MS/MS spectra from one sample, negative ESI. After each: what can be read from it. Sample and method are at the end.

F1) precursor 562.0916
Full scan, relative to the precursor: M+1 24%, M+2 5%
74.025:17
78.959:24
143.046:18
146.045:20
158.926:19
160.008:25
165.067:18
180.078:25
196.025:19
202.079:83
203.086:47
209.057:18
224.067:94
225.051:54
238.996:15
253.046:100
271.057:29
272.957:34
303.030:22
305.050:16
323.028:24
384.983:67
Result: No formula scored well. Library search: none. It comes off at 302 s. CE 30.

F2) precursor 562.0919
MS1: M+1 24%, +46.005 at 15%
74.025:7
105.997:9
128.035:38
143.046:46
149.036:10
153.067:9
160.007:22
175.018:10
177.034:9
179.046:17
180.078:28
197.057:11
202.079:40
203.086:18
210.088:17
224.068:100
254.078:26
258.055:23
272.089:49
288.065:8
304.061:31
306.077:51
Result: No formula scored well. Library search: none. It comes off at 304 s. CE 30.

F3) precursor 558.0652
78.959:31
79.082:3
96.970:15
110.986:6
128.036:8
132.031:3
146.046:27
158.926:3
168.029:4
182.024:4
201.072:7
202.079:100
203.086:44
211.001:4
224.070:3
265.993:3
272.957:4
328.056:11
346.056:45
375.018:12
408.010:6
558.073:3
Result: Likely Adenosine 5'-diphosphoribose, Nc1ncnc2c1ncn2C1OC(COP(=O)(O)OP(=O)(O)OCC2OC(O)C(O)C2O)C(O)C1O or a close isomer (C15H23N5O14P2, [M-H]-). It comes off at 304 s. CE 30.
Fragment ions: m/z 211.001 C5H8O7P- | m/z 146.046 C5H8NO4- | m/z 128.036 C5H6NO3- | m/z 96.970 H2O4P- | m/z 78.959 O3P-
Structure candidates for C15H23N5O14P2 [M-H]-, most likely first: Adenosine 5'-diphosphoribose, Nc1ncnc2c1ncn2C1OC(COP(=O)(O)OP(=O)(O)OCC2OC(O)C(O)C2O)C(O)C1O (0.27) | not listed (0.73)

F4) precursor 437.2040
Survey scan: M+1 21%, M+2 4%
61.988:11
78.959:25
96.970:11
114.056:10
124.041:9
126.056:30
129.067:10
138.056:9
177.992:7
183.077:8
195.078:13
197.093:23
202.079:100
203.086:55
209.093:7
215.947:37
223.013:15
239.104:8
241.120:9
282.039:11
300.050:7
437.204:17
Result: No formula scored well. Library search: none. It comes off at 300 s. CE 30.

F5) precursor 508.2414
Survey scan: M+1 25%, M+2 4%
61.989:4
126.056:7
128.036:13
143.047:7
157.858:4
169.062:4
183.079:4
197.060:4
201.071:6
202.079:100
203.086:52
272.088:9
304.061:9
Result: No formula scored well. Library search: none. It comes off at 301 s. CE 30.

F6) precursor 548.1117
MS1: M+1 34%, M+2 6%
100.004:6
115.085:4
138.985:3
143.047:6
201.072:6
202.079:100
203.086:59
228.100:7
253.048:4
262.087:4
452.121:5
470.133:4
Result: No formula scored well. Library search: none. It comes off at 305 s. CE 30.

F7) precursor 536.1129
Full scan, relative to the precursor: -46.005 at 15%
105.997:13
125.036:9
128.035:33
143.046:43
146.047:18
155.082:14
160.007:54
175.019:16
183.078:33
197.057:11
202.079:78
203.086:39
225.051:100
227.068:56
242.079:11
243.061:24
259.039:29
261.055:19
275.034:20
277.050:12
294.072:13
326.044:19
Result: Ranked ion formulas (unconfirmed): C26H22N3O8S-, score 0.09. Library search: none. It comes off at 302 s. CE 30.

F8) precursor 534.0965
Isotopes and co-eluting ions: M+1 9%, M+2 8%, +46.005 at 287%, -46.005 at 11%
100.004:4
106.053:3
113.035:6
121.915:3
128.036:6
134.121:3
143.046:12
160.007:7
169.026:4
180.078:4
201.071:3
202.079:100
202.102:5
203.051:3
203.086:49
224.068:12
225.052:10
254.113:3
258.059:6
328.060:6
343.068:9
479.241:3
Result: No formula scored well. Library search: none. It comes off at 303 s. CE 30.

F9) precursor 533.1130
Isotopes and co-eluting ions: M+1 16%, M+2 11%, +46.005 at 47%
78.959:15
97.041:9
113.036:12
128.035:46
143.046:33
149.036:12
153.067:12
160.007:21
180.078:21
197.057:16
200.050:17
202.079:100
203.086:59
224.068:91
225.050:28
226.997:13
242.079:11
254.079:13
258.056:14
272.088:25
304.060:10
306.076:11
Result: No formula scored well. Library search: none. It comes off at 301 s. CE 30.

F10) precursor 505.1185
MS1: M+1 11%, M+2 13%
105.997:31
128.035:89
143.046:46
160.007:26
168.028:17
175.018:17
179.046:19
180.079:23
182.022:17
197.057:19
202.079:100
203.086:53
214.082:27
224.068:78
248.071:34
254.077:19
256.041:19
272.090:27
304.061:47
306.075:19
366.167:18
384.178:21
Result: Ranked ion formulas (unconfirmed): C25H21N4O6S-, score 0.17. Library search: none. It comes off at 301 s. CE 30.

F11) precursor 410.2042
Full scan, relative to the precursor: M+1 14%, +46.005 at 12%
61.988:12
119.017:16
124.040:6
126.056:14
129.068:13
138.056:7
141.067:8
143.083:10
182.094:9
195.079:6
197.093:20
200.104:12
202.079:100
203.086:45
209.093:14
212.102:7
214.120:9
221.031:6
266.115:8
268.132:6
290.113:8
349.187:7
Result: No formula scored well. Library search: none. It comes off at 300 s. CE 30.

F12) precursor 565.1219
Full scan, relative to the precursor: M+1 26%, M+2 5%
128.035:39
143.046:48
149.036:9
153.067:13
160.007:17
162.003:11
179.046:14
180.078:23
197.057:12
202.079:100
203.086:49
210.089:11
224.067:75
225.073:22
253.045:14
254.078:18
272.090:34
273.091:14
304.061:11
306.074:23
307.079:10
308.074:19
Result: No formula scored well. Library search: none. It comes off at 305 s. CE 30.

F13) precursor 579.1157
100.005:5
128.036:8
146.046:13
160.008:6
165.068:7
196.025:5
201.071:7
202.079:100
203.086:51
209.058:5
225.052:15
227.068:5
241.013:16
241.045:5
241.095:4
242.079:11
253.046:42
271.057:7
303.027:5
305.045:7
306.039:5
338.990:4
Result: No formula scored well. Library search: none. The spectrum may be mixed. It comes off at 302 s. CE 30.

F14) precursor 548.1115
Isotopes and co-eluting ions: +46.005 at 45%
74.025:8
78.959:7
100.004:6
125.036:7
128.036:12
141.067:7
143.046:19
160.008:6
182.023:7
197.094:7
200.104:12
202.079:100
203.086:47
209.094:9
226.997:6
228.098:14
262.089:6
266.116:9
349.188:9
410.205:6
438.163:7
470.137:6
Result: No formula scored well. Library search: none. It comes off at 300 s. CE 30.

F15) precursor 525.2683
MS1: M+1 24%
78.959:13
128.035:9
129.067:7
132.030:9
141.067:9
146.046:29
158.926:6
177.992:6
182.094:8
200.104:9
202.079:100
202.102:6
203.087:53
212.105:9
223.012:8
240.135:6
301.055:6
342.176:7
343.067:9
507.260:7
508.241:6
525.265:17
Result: No formula scored well. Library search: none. It comes off at 302 s. CE 30.

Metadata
Mass spectrometer: Thermo Orbitrap Exploris 120
This injection: run type: pooled QC; material: Tumor cells; chromatography: HILIC; ACQUITY UPLC BEH Amide (150 x 2.1 mm, 1.7 μm)
Title: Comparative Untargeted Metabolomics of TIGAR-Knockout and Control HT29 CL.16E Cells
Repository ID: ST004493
